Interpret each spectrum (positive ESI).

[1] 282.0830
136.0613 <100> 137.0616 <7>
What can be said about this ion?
Ion C10H12N5O5+, likely [M+H]+ of C10H11N5O5; structure open. (p = 0.71).
Ranked candidates for C10H11N5O5 [M+H]+: 0.28 9-riburonosyladenine, Nc1ncnc2c1ncn2C1OC(C(=O)O)C(O)C1O | 0.72 none of these

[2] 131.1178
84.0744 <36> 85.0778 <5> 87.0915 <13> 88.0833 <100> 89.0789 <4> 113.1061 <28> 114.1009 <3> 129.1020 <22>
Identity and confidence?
Ion C6H15N2O+, likely [M+H]+ of C6H14N2O; structure open. Some main peaks are unassigned, so the spectrum may be mixed.

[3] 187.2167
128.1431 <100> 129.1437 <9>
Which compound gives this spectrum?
Ion C11H27N2+, likely [M+H]+ of C11H26N2; structure open. (p = 0.90).

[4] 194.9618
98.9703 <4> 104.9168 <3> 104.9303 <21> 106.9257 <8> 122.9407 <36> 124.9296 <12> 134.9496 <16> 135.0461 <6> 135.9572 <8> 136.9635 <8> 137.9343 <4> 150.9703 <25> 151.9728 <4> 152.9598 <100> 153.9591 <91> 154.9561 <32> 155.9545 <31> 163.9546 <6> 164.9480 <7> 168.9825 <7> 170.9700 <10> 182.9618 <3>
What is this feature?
Reads as inorganic or metal-containing ion. (p = 0.65).

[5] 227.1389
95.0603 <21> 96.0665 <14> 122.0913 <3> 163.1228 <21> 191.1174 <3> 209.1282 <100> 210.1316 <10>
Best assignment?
Main product ions: 209.1282 C11H17N2O2+, 163.1228 C10H15N2+, 95.0603 C5H7N2+. [M+H]+ of C11H18N2O3, probably CCC(C(=O)O)C(CO)Cc1cncn1C. (p = 0.71).
Ranked candidates for C11H18N2O3 [M+H]+: 0.71 CCC(C(=O)O)C(CO)Cc1cncn1C | 0.29 none of these

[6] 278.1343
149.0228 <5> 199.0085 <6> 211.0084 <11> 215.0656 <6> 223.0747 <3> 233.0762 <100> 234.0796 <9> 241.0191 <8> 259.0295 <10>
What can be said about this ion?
Fragment formulas: 233.0762 C8H13N2O6+, 215.0656 C8H11N2O5+. Tentative composition C10H20N3O6+. (p = 0.61).

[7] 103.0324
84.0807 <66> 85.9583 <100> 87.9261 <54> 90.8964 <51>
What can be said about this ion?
Tentative composition C3H7N2S+. Some main peaks are unassigned, so the spectrum may be mixed.

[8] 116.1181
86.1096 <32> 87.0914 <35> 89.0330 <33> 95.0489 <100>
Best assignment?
Ion C5H14N3+, likely [M+H]+ of C5H13N3; structure open.
